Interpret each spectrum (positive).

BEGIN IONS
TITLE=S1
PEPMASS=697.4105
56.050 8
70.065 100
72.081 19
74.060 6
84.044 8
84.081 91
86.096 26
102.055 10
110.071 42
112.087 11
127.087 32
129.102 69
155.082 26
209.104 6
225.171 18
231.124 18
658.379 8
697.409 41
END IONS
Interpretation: Small ions: 155.082 C7H11N2O2+, 129.102 C6H13N2O+, 127.087 C6H11N2O+, 112.087 C5H10N3+, 110.071 C5H8N3+, 102.055 C4H8NO2+, 86.096 C5H12N+, 84.081 C5H10N+, 84.044 C4H6NO+, 74.060 C3H8NO+, 72.081 C4H10N+, 70.065 C4H8N+, 56.050 C3H6N+. Possible markers: 110.071 (histidine immonium), 86.096 (leucine or isoleucine immonium), 84.081 (lysine or pipecolate immonium). Retention time: 3.9 min.

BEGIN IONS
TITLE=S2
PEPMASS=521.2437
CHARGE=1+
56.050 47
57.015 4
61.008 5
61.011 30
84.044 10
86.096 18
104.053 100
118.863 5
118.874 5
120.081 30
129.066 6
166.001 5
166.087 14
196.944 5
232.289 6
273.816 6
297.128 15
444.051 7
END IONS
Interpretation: Ion C25H37N4O6S+, likely [M+H]+ of C25H36N4O6S; structure open. Estimated probability 0.89. Retention time: 5.0 min.
Peak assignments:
166.087 C9H12NO2+
129.066 C5H9N2O2+
120.081 C8H10N+
104.053 C4H10NS+
86.096 C5H12N+
84.044 C4H6NO+
61.011 C2H5S+
56.050 C3H6N+

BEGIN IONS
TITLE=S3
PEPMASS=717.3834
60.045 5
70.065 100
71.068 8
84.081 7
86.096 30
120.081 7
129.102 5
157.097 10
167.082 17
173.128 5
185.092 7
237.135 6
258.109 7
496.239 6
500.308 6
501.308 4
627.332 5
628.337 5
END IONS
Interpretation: Small ions: 173.128 C8H17N2O2+, 167.082 C8H11N2O2+, 157.097 C7H13N2O2+, 129.102 C6H13N2O+, 120.081 C8H10N+, 86.096 C5H12N+, 84.081 C5H10N+, 70.065 C4H8N+. Possible markers: 86.096 (leucine or isoleucine immonium), 70.065 (proline immonium). Retention time: 4.0 min.

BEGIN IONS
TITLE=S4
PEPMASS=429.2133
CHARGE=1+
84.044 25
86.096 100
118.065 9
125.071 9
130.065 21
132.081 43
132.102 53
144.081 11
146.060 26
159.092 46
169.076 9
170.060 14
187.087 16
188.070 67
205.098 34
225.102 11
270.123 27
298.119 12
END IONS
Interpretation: Ion C22H29N4O5+, likely [M+H]+ of C22H28N4O5; structure open. Estimated probability 0.82. Retention time: 4.8 min.
Peak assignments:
298.119 C16H16N3O3+
270.123 C15H16N3O2+
225.102 C14H13N2O+
205.098 C11H13N2O2+
188.070 C11H10NO2+
187.087 C11H11N2O+
170.060 C11H8NO+
169.076 C11H9N2+
159.092 C10H11N2+
146.060 C9H8NO+
144.081 C10H10N+
132.102 C6H14NO2+
132.081 C9H10N+
130.065 C9H8N+
125.071 C6H9N2O+
118.065 C8H8N+
86.096 C5H12N+
84.044 C4H6NO+

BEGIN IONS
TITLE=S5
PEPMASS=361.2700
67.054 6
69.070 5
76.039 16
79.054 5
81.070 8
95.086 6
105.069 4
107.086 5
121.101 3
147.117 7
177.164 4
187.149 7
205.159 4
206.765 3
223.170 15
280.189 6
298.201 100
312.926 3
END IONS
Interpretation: Small ions: 147.117 C11H15+, 95.086 C7H11+, 81.070 C6H9+, 76.039 C2H6NO2+, 67.054 C5H7+. Candidate ion formulas, none certain: C18H37N2O5+ (67% of fragment height). Retention time: 4.7 min.

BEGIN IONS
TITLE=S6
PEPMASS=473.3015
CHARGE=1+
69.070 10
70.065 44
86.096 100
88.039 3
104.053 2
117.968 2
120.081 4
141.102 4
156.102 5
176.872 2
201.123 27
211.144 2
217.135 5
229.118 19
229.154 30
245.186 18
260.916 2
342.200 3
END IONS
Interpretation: Small ions: 156.102 C8H14NO2+, 86.096 C5H12N+, 70.065 C4H8N+, 69.070 C5H9+. Possible markers: 86.096 (leucine or isoleucine immonium), 70.065 (proline immonium). Candidate ion formulas, none certain: C27H41N2O5+ (80% of fragment height). Retention time: 4.5 min.

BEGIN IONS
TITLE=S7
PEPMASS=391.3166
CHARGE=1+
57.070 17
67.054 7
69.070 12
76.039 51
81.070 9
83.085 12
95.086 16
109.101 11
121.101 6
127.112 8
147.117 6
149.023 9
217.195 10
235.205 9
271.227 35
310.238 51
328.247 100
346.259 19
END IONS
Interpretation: Mass differences fit C2H7N to 346.259. Small ions: 147.117 C11H15+, 127.112 C8H15O+, 121.101 C9H13+, 109.101 C8H13+, 95.086 C7H11+, 83.085 C6H11+, 81.070 C6H9+, 76.039 C2H6NO2+, 69.070 C5H9+, 67.054 C5H7+, 57.070 C4H9+. Candidate ion formulas, none certain: C20H43N2O5+ (89% of fragment height). Retention time: 5.9 min.

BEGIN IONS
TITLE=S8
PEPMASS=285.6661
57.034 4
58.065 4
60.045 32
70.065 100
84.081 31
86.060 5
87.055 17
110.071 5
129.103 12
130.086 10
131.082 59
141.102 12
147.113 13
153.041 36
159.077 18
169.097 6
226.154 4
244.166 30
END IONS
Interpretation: Small ions: 84.081 C5H10N+, 70.065 C4H8N+, 60.045 C2H6NO+. Possible markers: 84.081 (lysine or pipecolate immonium), 70.065 (proline immonium). Retention time: 1.1 min.

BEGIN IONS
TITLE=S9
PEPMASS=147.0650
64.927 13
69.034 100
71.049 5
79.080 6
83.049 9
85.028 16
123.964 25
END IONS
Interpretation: Ion C6H11O4+, likely [M+H]+ of C6H10O4; structure open. Estimated probability 0.71. Retention time: 6.2 min.
Peak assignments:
85.028 C4H5O2+ (loss of C2H6O2)
83.049 C5H7O+ (loss of CH2O2 + H2O)
71.049 C4H7O+ (loss of C2H4O3)
69.034 C4H5O+ (loss of C2H6O3)
Ranked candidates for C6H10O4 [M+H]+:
Isosorbide, OC1COC2C(O)COC12 (45%)
4-methoxy-3,7-dioxabicyclo[4.1.0]heptan-5-ol, COC1OCC2OC2C1O (4%)
3-methoxy-2,5-dioxabicyclo[2.2.1]heptan-7-ol, COC1OC2COC1C2O (3%)
not listed (48%)

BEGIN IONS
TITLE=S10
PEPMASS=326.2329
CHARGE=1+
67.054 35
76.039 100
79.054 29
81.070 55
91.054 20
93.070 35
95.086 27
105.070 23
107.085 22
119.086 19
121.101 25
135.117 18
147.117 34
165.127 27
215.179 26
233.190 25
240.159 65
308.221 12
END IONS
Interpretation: Best ion formula, uncertain: C18H32NO4+. This spectrum alone may not be enough to confirm it. Estimated probability 0.72. Retention time: 5.2 min.
Peak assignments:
308.221 C18H30NO3+ (loss of H2O)
240.159 C13H22NO3+ (loss of C5H10O)
233.190 C16H25O+ (loss of C2H7NO3)
215.179 C16H23+
165.127 C11H17O+
147.117 C11H15+
135.117 C10H15+
121.101 C9H13+
119.086 C9H11+
107.085 C8H11+
105.070 C8H9+
95.086 C7H11+
93.070 C7H9+
91.054 C7H7+
81.070 C6H9+
79.054 C6H7+
67.054 C5H7+

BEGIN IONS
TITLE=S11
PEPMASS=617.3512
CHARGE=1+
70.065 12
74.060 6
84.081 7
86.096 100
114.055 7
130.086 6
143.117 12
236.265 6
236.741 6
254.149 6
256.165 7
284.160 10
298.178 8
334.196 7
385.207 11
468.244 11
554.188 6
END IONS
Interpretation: Ion C27H49N6O10+, likely [M+H]+ of C27H48N6O10; structure open. Estimated probability 0.88. Retention time: 4.5 min.
Peak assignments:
468.244 C21H34N5O7+
284.160 C13H22N3O4+
256.165 C12H22N3O3+
254.149 C12H20N3O3+
143.117 C7H15N2O+
130.086 C6H12NO2+
114.055 C5H8NO2+
86.096 C5H12N+
84.081 C5H10N+
74.060 C3H8NO+
70.065 C4H8N+

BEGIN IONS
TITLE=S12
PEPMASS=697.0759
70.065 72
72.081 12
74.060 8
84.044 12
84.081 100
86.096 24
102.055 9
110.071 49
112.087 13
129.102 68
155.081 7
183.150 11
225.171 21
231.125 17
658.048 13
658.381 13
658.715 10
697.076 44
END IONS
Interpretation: Small ions: 155.081 C7H11N2O2+, 129.102 C6H13N2O+, 112.087 C5H10N3+, 110.071 C5H8N3+, 102.055 C4H8NO2+, 86.096 C5H12N+, 84.081 C5H10N+, 84.044 C4H6NO+, 74.060 C3H8NO+, 72.081 C4H10N+, 70.065 C4H8N+. Possible markers: 110.071 (histidine immonium), 86.096 (leucine or isoleucine immonium), 84.081 (lysine or pipecolate immonium). Retention time: 3.9 min.

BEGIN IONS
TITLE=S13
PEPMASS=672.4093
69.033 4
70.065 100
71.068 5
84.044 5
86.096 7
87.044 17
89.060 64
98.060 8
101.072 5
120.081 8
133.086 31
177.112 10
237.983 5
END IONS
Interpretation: Small ions: 133.086 C6H13O3+, 120.081 C8H10N+, 98.060 C5H8NO+, 89.060 C4H9O2+, 87.044 C4H7O2+, 86.096 C5H12N+, 70.065 C4H8N+. Possible markers: 133.086 (polyethylene glycol unit), 89.060 (polyethylene glycol unit), 70.065 (proline immonium). Candidate ion formulas, none certain: C31H63NO12P+ (91% of fragment height); C36H59NNaO9+ (87% of fragment height); C38H58NO9+ (87% of fragment height). Retention time: 4.8 min.

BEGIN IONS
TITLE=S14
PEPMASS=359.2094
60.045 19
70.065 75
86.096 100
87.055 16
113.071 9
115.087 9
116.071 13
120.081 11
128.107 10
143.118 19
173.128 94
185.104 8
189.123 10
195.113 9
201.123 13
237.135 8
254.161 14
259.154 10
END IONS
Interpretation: Small ions: 173.128 C8H17N2O2+, 143.118 C7H15N2O+, 128.107 C7H14NO+, 120.081 C8H10N+, 116.071 C5H10NO2+, 115.087 C5H11N2O+, 113.071 C5H9N2O+, 87.055 C3H7N2O+, 86.096 C5H12N+, 70.065 C4H8N+, 60.045 C2H6NO+. Possible markers: 86.096 (leucine or isoleucine immonium), 70.065 (proline immonium). Retention time: 4.1 min.

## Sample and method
Sample origin: Homo sapiens
Mass spectrometer: Q Exactive
Sample metadata: clinical group: cystic fibrosis; treatment: after Trikafta
Title: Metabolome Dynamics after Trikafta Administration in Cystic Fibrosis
Keywords: Cystic fibrosis, TRIKAFTA
Accession: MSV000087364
